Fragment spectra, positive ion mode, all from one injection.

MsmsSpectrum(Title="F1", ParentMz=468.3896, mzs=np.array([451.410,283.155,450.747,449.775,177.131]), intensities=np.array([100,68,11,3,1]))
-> The ion is C24H54NO7+. This scan alone may not settle the call. Much of the strong signal is not assigned to this ion. tR 18.1 min.

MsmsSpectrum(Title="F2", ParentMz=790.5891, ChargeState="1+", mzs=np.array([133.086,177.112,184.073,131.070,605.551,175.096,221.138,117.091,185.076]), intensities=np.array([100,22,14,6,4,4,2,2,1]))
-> Likely formula C39H80O14 ([M+NH4]+, ion C39H84NO14+). Class: Organooxygen compounds. tR 18.2 min.
Ranked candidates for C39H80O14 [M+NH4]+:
0.29 CCCCCCCCCCCCCOCCOCCOCCOCCOCCOCCOCCOCCOCCOCCOCCOCCOCCO
0.11 CC(C)CCCCCCCCCCOCCOCCOCCOCCOCCOCCOCCOCCOCCOCCOCCOCCOCCO
0.60 other
Assigned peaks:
184.073 = C9H12O4+•
177.112 = C8H17O4+
133.086 = C6H13O3+
131.070 = C6H11O3+

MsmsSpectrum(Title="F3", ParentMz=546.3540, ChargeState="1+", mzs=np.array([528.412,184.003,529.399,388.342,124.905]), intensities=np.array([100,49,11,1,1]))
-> The ion is C28H53NO7P+. This scan alone may not settle the call. Much of the strong signal is not assigned to this ion. tR 18.4 min.

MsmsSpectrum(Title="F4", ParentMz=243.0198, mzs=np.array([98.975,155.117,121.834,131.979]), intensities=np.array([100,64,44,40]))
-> Likely inorganic or metal-containing ion. tR 18.5 min.

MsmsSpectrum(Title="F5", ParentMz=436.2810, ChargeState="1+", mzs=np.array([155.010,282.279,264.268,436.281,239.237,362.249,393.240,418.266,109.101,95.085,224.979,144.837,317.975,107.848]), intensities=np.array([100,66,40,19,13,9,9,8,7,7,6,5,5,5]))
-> Tentatively the lipid LPE O-16:2 (C21H42NO6P, [M+H]+). tR 19.5 min.
Assigned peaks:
436.281 = precursor
393.240 = C19H38O6P+ (C2H5N lost)
282.279 = C18H36NO+
264.268 = C18H34N+
239.237 = C16H31O+
155.010 = C3H8O5P+
109.101 = C8H13+
95.085 = C7H11+

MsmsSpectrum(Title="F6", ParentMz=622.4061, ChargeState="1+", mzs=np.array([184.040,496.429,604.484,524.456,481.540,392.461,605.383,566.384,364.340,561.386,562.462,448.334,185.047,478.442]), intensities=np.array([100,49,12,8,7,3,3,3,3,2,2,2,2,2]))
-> Candidate ion formulas, none certain: C38H56NO6+ 0.16. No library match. tR 20.6 min.

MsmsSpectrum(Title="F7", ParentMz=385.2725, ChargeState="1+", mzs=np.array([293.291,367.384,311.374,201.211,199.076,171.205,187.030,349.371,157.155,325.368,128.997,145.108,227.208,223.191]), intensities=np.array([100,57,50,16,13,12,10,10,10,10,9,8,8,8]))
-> The ion is C25H37O3+. This scan alone may not settle the call. Much of the strong signal is not assigned to this ion. tR 20.8 min.

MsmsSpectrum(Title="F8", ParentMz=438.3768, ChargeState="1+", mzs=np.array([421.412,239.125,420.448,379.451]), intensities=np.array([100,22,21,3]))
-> The ion is C23H52NO6+. This scan alone may not settle the call. Much of the strong signal is not assigned to this ion. tR 20.8 min.

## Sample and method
Species: Papio anubis
Mass spectrometer: LTQ Orbitrap Velos (Thermo Scientific)
Material: fetal cardiac tissue
Title: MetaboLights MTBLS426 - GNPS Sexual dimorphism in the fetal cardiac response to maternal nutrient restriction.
